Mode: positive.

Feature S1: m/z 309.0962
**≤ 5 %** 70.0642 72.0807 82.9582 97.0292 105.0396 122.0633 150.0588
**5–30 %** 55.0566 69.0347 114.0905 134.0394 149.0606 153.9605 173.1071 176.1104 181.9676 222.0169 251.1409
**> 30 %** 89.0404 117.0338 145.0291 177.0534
Ion formula C15H17O7+; adduct and structure open. Possibly formed in the source. Confidence 0.90. Eluted at 13.4 min.
Fragment ions: 69.0347 C4H5O+; 117.0338 C8H5O+ loss of C7H12O6; 145.0291 C9H5O2+ loss of C6H12O5; 149.0606 C9H9O2+ loss of C6H8O5

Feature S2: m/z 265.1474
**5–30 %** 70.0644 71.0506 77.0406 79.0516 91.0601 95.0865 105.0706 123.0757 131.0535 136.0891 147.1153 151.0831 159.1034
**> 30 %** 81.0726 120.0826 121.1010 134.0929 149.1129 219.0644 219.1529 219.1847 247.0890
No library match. No formula scored well. Low-mass fragments fit 121.1010 C9H13+, 105.0706 C8H9+, 95.0865 C7H11+, 70.0644 C4H8N+. Eluted at 13.4 min.

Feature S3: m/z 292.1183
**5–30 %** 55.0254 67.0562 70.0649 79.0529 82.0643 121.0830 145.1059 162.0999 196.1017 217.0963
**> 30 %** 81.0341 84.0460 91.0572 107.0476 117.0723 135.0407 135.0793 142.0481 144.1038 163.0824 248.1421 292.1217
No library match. No formula scored well. Low-mass fragments fit 70.0649 C4H8N+. Eluted at 13.4 min.

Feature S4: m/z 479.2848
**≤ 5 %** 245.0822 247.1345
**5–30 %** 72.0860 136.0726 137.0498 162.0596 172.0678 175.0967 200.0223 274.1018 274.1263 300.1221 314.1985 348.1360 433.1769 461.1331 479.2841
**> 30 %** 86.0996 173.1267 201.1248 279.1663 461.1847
Ion formula C24H39N4O6+; adduct and structure open. A better scan would help confirm this. Eluted at 13.4 min.

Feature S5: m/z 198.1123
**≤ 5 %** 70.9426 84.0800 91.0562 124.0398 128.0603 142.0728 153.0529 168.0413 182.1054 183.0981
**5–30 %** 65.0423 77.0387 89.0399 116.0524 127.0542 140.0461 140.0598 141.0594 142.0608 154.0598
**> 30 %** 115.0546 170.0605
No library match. No formula scored well. Low-mass fragments fit 142.0608 C5H8N3O2+, 77.0387 C6H5+. Eluted at 13.5 min.

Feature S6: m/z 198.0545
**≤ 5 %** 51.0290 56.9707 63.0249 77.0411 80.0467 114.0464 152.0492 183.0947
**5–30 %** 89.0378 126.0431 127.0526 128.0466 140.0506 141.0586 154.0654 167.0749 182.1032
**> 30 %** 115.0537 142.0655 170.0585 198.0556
Ion formula C12H8NO2+; adduct and structure open. Another ion of the same compound would help confirm this. Confidence 0.94. Eluted at 13.5 min.
Fragment ions: 89.0378 C7H5+ loss of C5H3NO2; 115.0537 C9H7+ loss of C3HNO2; 140.0506 C10H6N+ loss of C2H2O2; 141.0586 C10H7N+•; 142.0655 C10H8N+ loss of C2O2; 154.0654 C11H8N+ loss of CO2; 198.0556 C12H8NO2+ precursor

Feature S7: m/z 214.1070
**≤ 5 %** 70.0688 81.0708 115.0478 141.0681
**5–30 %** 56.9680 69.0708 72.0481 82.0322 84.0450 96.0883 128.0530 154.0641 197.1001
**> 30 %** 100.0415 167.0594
Ion formula C10H16NO4+; adduct and structure open. Much of the strong signal is not assigned to this ion. Eluted at 13.5 min.

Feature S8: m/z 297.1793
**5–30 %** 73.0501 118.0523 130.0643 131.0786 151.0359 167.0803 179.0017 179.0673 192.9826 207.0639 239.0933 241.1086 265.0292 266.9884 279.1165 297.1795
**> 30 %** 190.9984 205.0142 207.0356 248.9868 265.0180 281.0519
Likely siloxane background ion. Confidence 0.95. Eluted at 13.5 min.

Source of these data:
Source given for the study: vinegar
MS platform: Agilent 5977B,  TripleTOF5600
Sample: material: commercial vinegar
Data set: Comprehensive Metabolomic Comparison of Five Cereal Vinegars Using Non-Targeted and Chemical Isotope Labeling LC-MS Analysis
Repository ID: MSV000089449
